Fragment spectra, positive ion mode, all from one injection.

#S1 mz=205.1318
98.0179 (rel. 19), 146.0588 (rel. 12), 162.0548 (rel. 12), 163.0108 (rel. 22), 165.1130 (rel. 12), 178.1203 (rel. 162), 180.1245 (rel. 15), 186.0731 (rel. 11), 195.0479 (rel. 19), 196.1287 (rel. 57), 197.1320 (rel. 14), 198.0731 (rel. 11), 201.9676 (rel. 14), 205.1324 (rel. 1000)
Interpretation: Tentative composition C10H18N2NaO+. A better scan would help confirm this. Retention time: 183 s.
Annotated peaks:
146.0588 C7H9NNaO+ loss of C3H9N
178.1203 C9H17NNaO+ loss of HCN
205.1324 C10H18N2NaO+ precursor

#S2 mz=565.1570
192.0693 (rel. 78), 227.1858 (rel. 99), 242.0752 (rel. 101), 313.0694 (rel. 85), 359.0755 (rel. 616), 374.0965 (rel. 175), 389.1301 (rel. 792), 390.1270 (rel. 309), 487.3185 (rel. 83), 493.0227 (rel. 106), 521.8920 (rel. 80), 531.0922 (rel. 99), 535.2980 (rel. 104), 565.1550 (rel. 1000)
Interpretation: Composition C26H29O14+; not identified further. Retention time: 202 s.

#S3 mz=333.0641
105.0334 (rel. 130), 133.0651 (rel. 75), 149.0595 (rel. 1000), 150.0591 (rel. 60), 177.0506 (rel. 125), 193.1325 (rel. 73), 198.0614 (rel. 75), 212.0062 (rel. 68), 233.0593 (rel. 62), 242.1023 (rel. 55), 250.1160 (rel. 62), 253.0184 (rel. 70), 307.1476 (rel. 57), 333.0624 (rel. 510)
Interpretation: [M+Na]+ of C12H14N4O4S, probably Sulfadoxine, COc1ncnc(NS(=O)(=O)c2ccc(N)cc2)c1OC. Class: Benzene and substituted derivatives. This ion alone may not settle the call. Retention time: 167 s.
Annotated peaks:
105.0334 C7H5O+
133.0651 C9H9O+ loss of C3H5N4NaO3S
149.0595 C9H9O2+ loss of C3H5N4NaO2S
333.0624 C12H14N4NaO4S+ precursor

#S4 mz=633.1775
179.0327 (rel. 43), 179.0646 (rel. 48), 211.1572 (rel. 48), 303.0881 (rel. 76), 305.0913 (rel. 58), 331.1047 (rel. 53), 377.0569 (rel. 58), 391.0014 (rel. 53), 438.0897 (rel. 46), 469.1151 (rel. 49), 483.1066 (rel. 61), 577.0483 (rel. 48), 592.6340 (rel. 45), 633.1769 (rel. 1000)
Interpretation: Tentatively Hesperidin, COc1ccc(C2CC(=O)c3c(O)cc(OC4OC(COC5OC(C)C(O)C(O)C5O)C(O)C(O)C4O)cc3O2)cc1O or a related isomer (C28H34O15, [M+Na]+). Retention time: 179 s.
Annotated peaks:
303.0881 C16H15O6+
331.1047 C14H19O9+
633.1769 C28H34NaO15+ precursor
Ranked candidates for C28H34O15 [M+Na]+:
Hesperidin, COc1ccc(C2CC(=O)c3c(O)cc(OC4OC(COC5OC(C)C(O)C(O)C5O)C(O)C(O)C4O)cc3O2)cc1O, p=0.28
not listed, p=0.72

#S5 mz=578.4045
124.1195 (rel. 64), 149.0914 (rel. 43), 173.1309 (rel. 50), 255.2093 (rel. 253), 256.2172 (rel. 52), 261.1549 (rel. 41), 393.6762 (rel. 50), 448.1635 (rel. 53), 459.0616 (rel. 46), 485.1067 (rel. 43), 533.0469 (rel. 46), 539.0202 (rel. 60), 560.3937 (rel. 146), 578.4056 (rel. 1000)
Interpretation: Tentative composition C33H56NO7+. A better scan would help confirm this. Retention time: 210 s.

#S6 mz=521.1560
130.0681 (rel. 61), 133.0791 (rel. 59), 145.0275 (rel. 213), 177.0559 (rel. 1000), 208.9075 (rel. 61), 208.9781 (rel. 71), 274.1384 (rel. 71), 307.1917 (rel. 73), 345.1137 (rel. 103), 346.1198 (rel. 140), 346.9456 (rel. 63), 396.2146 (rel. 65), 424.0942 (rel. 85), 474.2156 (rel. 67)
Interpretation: Ion C24H29N2O9S+, likely [M+H]+ of C24H28N2O9S; structure open. A better scan would help confirm this. Retention time: 185 s.
Annotated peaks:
130.0681 C6H12NS+
133.0791 C5H13N2S+
145.0275 C9H5O2+
177.0559 C10H9O3+

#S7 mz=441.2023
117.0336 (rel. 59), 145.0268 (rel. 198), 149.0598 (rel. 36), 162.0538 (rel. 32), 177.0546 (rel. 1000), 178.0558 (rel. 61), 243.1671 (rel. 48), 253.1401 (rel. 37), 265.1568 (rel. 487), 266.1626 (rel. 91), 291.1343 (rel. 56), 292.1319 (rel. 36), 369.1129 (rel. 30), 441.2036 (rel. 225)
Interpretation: [M+H]+ of C24H28N2O6, probably Diferuloyl putrescine, COc1cc(C=CC(=O)NCCCCNC(=O)C=Cc2ccc(O)c(OC)c2)ccc1O. Class: Cinnamic acids and derivatives. Retention time: 208 s.
Annotated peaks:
117.0336 C8H5O+
145.0268 C9H5O2+
177.0546 C10H9O3+ feruloyl acylium
291.1343 C15H19N2O4+ from *C(=O)NCCCCNC(=O)C=Cc1ccc(O)c(OC)c1
441.2036 C24H29N2O6+ precursor
Ranked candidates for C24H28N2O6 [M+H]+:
Diferuloyl putrescine, COc1cc(C=CC(=O)NCCCCNC(=O)C=Cc2ccc(O)c(OC)c2)ccc1O, p=0.76
not listed, p=0.24

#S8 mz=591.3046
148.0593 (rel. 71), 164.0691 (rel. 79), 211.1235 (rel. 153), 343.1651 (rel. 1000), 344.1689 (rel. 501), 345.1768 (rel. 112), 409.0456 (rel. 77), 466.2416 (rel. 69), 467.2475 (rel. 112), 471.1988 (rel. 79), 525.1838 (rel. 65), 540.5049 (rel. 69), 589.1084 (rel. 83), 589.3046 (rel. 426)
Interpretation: Tentative composition C33H41N4O6+. What was isolated is the M+2 isotope of that ion. Retention time: 224 s.

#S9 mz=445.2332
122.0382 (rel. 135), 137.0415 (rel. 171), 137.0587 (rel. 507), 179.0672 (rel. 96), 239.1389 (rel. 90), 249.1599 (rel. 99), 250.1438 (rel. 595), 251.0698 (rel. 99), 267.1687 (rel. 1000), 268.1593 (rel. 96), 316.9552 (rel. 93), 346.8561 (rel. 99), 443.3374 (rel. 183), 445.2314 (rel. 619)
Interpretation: Tentatively JBIR-94, COc1cc(CCC(=O)NCCCCNC(=O)CCc2ccc(O)c(OC)c2)ccc1O or a related isomer (C24H32N2O6, [M+H]+). Retention time: 188 s.
Annotated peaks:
137.0587 C8H9O2+
179.0672 C5H11N2O5+
239.1389 C12H19N2O3+
249.1599 C14H21N2O2+ loss of C10H12O4
250.1438 C14H20NO3+ loss of C10H13NO3
267.1687 C14H23N2O3+ loss of C10H10O3
445.2314 C24H33N2O6+ precursor
Ranked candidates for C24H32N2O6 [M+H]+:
JBIR-94, COc1cc(CCC(=O)NCCCCNC(=O)CCc2ccc(O)c(OC)c2)ccc1O, p=0.40
not listed, p=0.60

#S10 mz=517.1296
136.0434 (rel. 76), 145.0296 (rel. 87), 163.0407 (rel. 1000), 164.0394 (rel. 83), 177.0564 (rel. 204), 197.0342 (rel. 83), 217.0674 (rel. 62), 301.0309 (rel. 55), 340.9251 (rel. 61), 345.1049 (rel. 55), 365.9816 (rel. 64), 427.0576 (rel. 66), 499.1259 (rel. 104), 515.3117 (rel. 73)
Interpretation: Tentative composition C25H25O12+. Retention time: 186 s.
Annotated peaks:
145.0296 C9H5O2+
163.0407 C9H7O3+
177.0564 C10H9O3+
217.0674 C16H9O+
301.0309 C15H9O7+
499.1259 C25H23O11+ loss of H2O
Ranked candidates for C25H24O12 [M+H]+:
Isochlorogenic acid A, O=C(C=Cc1ccc(O)c(O)c1)OC1CC(O)(C(=O)O)CC(OC(=O)C=Cc2ccc(O)c(O)c2)C1O, p=0.11
not listed, p=0.89

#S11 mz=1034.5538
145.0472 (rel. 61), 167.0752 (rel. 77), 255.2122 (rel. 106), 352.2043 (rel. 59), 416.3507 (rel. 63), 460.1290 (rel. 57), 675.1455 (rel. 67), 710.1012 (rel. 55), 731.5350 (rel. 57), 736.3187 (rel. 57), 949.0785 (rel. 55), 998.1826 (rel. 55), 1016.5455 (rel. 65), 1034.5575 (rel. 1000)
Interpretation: Likely Tomatine, CC1CCC2(NC1)OC1CC3C4CCC5CC(OC6OC(CO)C(OC7OC(CO)C(O)C(OC8OCC(O)C(O)C8O)C7OC7OC(CO)C(O)C(O)C7O)C(O)C6O)CCC5(C)C4CCC3(C)C1C2C or a close isomer (C50H83NO21, [M+H]+). Retention time: 211 s.

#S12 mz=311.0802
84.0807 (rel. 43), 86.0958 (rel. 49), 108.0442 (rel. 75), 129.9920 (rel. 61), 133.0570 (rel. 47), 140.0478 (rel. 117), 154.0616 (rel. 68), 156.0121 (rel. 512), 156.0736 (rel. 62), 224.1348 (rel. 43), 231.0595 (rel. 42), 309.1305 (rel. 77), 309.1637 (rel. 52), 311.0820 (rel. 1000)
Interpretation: [M+H]+ of C12H14N4O4S; best candidate, uncertain: Sulfadoxine, COc1ncnc(NS(=O)(=O)c2ccc(N)cc2)c1OC. Retention time: 165 s.
Annotated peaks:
84.0807 C5H10N+
108.0442 C6H6NO+
154.0616 C6H8N3O2+ loss of C6H7NO2S
156.0121 C6H6NO2S+ loss of C6H9N3O2
311.0820 C12H15N4O4S+ precursor
Ranked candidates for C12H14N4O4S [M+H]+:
Sulfadoxine, COc1ncnc(NS(=O)(=O)c2ccc(N)cc2)c1OC, p=0.58
Sulfadimethoxine, COc1cc(NS(=O)(=O)c2ccc(N)cc2)nc(OC)n1, p=0.09
sulphamoprine, COc1cc(OC)nc(NS(=O)(=O)c2ccc(N)cc2)n1, p=0.04
not listed, p=0.29

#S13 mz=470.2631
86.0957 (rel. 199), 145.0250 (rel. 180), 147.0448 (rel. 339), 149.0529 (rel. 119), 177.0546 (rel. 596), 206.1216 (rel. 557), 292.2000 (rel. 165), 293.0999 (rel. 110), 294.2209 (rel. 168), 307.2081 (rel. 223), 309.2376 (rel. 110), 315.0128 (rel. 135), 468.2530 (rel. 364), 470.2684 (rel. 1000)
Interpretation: Ion C26H36N3O5+, likely [M+H]+ of C26H35N3O5; structure open. A better scan would help confirm this. Retention time: 165 s.
Annotated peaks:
86.0957 C5H12N+
145.0250 C4H5N2O4+
147.0448 C9H7O2+
177.0546 C10H9O3+
292.2000 C16H26N3O2+ loss of C10H10O3
307.2081 C22H27O+ loss of C4H9N3O4
470.2684 C26H36N3O5+ precursor
Ranked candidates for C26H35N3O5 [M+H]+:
COc1cc(C=CC(=O)NCCCCNCCCNC(=O)CCc2ccc(O)cc2)ccc1O (in silico), p=0.05
COc1cc(C=CC(=O)N(CCCN)CCCCNC(=O)CCc2ccc(O)cc2)ccc1O (in silico), p=0.03
COc1cc(C=CC(=O)N(CCCCNCCCN)C(=O)CCc2ccc(O)cc2)ccc1O (in silico), p=0.03
not listed, p=0.89

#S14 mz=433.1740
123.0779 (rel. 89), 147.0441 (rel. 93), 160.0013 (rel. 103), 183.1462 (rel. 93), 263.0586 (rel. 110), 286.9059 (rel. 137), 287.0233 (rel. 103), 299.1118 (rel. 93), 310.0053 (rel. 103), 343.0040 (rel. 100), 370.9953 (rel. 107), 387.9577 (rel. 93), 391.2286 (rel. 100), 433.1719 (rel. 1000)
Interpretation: Composition C23H26N2NaO5+; not identified further. This ion alone may not settle the call. Retention time: 206 s.

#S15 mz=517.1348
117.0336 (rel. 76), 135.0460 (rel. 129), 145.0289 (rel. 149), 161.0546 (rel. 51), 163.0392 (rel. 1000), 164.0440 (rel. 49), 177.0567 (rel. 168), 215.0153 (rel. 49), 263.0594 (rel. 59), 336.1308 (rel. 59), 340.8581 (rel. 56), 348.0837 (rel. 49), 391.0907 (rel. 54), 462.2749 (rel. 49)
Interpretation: Tentatively Isochlorogenic acid A, O=C(C=Cc1ccc(O)c(O)c1)OC1CC(O)(C(=O)O)CC(OC(=O)C=Cc2ccc(O)c(O)c2)C1O or a related isomer (C25H24O12, [M+H]+). Retention time: 187 s.
Annotated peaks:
117.0336 C8H5O+
135.0460 C8H7O2+
145.0289 C9H5O2+
163.0392 C9H7O3+
177.0567 C10H9O3+
263.0594 C6H15O11+
391.0907 C15H19O12+ loss of C10H6
Ranked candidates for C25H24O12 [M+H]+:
Isochlorogenic acid A, O=C(C=Cc1ccc(O)c(O)c1)OC1CC(O)(C(=O)O)CC(OC(=O)C=Cc2ccc(O)c(O)c2)C1O, p=0.07
O=C(C=Cc1ccc(O)c(O)c1)OC1CC(O)(C(=O)O)CC(O)C1OC(=O)C=Cc1cc(O)cc(O)c1, p=0.05
O=C(C=Cc1ccc(O)c(O)c1)OC1CCC(OC(=O)C=Cc2ccc(O)c(O)c2)(C(=O)O)C(O)C1O, p=0.04
3,4-di-O-caffeoylquinic acid, O=C(C=Cc1ccc(O)c(O)c1)OC1CC(O)(C(=O)O)CC(O)C1OC(=O)C=Cc1ccc(O)c(O)c1, p=0.04
O=C(C=Cc1cc(O)cc(O)c1)OC1CC(O)(C(=O)O)CC(OC(=O)C=Cc2ccc(O)c(O)c2)C1O, p=0.03
not listed, p=0.77

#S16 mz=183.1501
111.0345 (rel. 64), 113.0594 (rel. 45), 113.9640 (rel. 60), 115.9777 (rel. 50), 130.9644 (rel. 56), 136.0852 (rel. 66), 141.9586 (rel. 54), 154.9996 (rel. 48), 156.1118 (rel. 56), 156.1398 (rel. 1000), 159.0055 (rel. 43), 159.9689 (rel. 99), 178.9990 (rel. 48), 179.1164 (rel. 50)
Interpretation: Ion C10H19N2O+, likely [M+H]+ of C10H18N2O; structure open. A better scan would help confirm this. Retention time: 184 s.
Annotated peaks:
156.1398 C9H18NO+ loss of HCN

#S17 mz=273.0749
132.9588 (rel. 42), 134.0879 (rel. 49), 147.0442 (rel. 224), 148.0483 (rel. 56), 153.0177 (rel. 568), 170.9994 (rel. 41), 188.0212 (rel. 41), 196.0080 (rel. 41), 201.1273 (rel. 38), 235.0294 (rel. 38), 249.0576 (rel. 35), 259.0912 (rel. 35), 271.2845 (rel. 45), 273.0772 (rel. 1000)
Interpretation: Ion C15H13O5+, likely [M+H]+ of C15H12O5; structure open. Retention time: 225 s.
Annotated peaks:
147.0442 C9H7O2+ loss of C6H6O3
153.0177 C7H5O4+ loss of C8H8O
273.0772 C15H13O5+ precursor
Ranked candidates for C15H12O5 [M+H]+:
Naringenin chalcone, O=C(C=Cc1ccc(O)cc1)c1c(O)cc(O)cc1O, p=0.12
naringenin, O=C1CC(c2ccc(O)cc2)Oc2cc(O)cc(O)c21, p=0.07
not listed, p=0.81

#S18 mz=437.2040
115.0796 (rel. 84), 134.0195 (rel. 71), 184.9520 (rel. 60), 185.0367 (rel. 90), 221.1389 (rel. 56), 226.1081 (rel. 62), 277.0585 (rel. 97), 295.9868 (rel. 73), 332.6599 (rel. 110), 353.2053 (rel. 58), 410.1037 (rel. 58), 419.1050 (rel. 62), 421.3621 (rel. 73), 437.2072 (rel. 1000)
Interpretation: Tentative composition C23H30N2NaO5+. A better scan would help confirm this. Retention time: 184 s.

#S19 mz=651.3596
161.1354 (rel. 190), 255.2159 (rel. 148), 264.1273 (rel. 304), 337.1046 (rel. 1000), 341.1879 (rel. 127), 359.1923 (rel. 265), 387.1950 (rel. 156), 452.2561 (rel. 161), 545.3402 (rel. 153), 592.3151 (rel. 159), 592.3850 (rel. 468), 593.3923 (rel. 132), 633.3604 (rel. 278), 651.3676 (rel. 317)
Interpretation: Ion C32H51N4O10+, likely [M+H]+ of C32H50N4O10; structure open. A better scan would help confirm this. Retention time: 192 s.
Annotated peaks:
255.2159 C13H27N4O+
592.3151 C31H46NO10+ loss of CH5N3
651.3676 C32H51N4O10+ precursor
Ranked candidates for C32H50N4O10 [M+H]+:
CC(C)CC(NC(=O)C(Cc1ccccc1)NCC(=O)C(O)C(O)C(O)CO)C(=O)NC(CC(C)C)C(=O)N1CCCC1C(=O)O (in silico), p=0.13
not listed, p=0.87

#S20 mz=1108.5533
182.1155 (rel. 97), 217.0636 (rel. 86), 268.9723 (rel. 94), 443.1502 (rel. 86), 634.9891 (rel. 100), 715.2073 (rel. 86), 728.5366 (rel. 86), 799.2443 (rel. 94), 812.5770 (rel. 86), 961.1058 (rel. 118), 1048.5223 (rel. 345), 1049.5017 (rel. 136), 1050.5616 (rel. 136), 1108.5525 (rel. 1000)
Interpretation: Tentative composition C52H86NO24+. A better scan would help confirm this. Retention time: 192 s.
Annotated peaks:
182.1155 C10H16NO2+
217.0636 C16H9O+
715.2073 C24H43O24+
728.5366 C40H74NO10+
799.2443 C32H47O23+
1048.5223 C50H82NO22+ loss of C2H4O2
1108.5525 C52H86NO24+ precursor

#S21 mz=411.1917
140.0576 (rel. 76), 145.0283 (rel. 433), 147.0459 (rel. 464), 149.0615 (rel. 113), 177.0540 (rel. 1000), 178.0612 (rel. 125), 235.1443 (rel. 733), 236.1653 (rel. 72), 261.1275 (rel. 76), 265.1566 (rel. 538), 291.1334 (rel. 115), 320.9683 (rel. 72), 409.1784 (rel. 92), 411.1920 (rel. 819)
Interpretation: [M+H]+ of C23H26N2O5; best candidate, uncertain: COc1cc(C=CC(=O)NCCCCNC(=O)C=Cc2ccc(O)cc2)ccc1O. Class: Cinnamic acids and derivatives. Retention time: 205 s.
Annotated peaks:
145.0283 C9H5O2+
147.0459 C9H7O2+
149.0615 C9H9O2+
177.0540 C10H9O3+
235.1443 C13H19N2O2+ loss of C10H8O3
236.1653 C14H22NO2+ loss of C9H5NO3
261.1275 C19H17O+ loss of C4H10N2O4
291.1334 C15H19N2O4+ loss of C8H8O
411.1920 C23H27N2O5+ precursor
Ranked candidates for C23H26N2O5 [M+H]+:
COc1cc(C=CC(=O)NCCCCNC(=O)C=Cc2ccc(O)cc2)ccc1O, p=0.68
Coumaroyl feruloylputrescine, COc1cc(C=CC(=O)N(CCCCN)C(=O)C=Cc2ccc(O)cc2)ccc1O, p=0.04
not listed, p=0.28

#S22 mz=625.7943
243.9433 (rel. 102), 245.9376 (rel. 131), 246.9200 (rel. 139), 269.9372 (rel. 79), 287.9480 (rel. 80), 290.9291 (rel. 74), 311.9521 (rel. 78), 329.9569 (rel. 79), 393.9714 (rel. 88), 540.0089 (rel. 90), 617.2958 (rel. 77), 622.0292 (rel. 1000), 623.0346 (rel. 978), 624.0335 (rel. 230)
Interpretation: Likely inorganic or metal-containing ion. A better scan would help confirm this. Retention time: 167 s.

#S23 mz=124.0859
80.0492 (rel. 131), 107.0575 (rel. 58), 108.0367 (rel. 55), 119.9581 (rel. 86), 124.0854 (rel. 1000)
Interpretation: Tentative composition C6H10N3+. Retention time: 219 s.

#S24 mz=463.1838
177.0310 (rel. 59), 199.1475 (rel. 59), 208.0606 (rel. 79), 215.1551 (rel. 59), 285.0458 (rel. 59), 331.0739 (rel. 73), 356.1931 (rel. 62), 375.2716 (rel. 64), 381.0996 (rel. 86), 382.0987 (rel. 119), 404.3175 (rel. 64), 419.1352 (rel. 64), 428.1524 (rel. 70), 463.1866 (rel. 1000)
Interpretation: Tentative composition C24H28N2NaO6+. A better scan would help confirm this. Retention time: 203 s.

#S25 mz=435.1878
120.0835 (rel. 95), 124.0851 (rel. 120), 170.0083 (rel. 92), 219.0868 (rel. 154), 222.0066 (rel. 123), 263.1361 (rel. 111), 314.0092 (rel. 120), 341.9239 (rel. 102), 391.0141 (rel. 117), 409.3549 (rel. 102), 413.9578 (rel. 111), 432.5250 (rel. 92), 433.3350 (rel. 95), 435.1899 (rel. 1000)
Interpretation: Ion C23H28N2NaO5+, likely [M+Na]+ of C23H28N2O5; structure open. This ion alone may not settle the call. Retention time: 195 s.
Annotated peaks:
170.0083 C6H4NO5+
435.1899 C23H28N2NaO5+ precursor

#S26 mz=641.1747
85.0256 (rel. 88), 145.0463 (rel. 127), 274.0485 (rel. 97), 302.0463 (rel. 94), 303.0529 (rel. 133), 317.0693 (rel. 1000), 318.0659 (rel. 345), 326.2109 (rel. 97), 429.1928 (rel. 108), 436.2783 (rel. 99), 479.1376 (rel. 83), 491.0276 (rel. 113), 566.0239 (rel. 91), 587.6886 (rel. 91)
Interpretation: Tentative composition C28H33O17+. Class: Flavonoids. Retention time: 165 s.
Annotated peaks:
429.1928 C24H29O7+
491.0276 C17H15O17+ loss of C11H18

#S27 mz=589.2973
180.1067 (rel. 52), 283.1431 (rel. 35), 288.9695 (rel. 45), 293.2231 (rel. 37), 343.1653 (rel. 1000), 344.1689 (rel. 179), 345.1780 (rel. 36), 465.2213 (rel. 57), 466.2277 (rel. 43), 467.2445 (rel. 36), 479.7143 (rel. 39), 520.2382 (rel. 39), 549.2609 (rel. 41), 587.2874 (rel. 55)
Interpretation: [M+H]+ of C33H40N4O6; best candidate, uncertain: C=CC1=C(C)C(CC2=NC(=Cc3[nH]c(CC4NC(=O)C(C)=C4CC)c(C)c3CCC(=O)O)C(CCC(=O)O)=C2C)NC1=O. Retention time: 222 s.
Annotated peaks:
465.2213 C30H29N2O3+ loss of C3H12N2O3
466.2277 C27H32NO6+ loss of C6H9N3
Ranked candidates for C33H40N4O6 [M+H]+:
C=CC1=C(C)C(CC2=NC(=Cc3[nH]c(CC4NC(=O)C(C)=C4CC)c(C)c3CCC(=O)O)C(CCC(=O)O)=C2C)NC1=O, p=0.55
not listed, p=0.45

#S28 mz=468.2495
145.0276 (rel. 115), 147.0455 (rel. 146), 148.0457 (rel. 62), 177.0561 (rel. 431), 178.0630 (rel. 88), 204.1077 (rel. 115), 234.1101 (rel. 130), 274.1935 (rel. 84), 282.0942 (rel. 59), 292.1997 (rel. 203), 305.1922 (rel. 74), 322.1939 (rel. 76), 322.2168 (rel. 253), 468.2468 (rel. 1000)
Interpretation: Tentatively COc1cc(C=CC(=O)NCCCCNCCCNC(=O)C=Cc2ccc(O)cc2)ccc1O or a related isomer (C26H33N3O5, [M+H]+). Retention time: 170 s.
Annotated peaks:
145.0276 C9H5O2+
147.0455 C9H7O2+
177.0561 C10H9O3+
274.1935 C16H24N3O+ loss of C10H10O4
305.1922 C22H25O+ loss of C4H9N3O4
322.1939 C20H24N3O+ loss of C6H10O4
322.2168 C22H28NO+ loss of C4H6N2O4
468.2468 C26H34N3O5+ precursor
Ranked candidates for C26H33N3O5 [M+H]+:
COc1cc(C=CC(=O)NCCCNCCCCNC(=O)C=Cc2ccc(O)cc2)ccc1O, p=0.23
COc1cc(C=CC(=O)N(CCCN)CCCCNC(=O)C=Cc2ccc(O)cc2)ccc1O, p=0.09
COc1cc(C=CC(=O)NCCCCNCCCNC(=O)C=Cc2ccc(O)cc2)ccc1O, p=0.08
COc1cc(C=CC(=O)N(CCCCN)CCCNC(=O)C=Cc2ccc(O)cc2)ccc1O, p=0.07
COc1cc(C=CC(=O)NCCCN(CCCCN)C(=O)C=Cc2ccc(O)cc2)ccc1O, p=0.06
not listed, p=0.47

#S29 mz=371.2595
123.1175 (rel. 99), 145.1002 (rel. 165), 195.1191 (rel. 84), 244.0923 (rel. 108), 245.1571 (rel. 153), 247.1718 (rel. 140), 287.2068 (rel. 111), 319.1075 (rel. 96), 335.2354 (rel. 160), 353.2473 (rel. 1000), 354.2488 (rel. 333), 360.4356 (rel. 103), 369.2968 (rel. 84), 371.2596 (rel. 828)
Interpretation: Tentative composition C24H35O3+. Retention time: 218 s.
Annotated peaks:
123.1175 C9H15+
145.1002 C11H13+
195.1191 C15H15+ loss of C9H20O3
247.1718 C16H23O2+ loss of C8H12O
335.2354 C24H31O+ loss of 2 H2O
353.2473 C24H33O2+ loss of H2O
371.2596 C24H35O3+ precursor

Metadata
Organism or sample type: Homo sapiens
MS platform: impact
Study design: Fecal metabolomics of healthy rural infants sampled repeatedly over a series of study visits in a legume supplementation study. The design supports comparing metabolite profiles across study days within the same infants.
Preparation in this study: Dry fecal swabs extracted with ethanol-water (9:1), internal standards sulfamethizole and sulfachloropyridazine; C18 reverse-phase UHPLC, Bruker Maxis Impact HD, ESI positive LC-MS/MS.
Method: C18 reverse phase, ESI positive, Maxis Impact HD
Time: day 12
Extract: ethanol-water (9:1)
Clinical group: healthy
Material: feces
Dataset: Malawi Legume Study
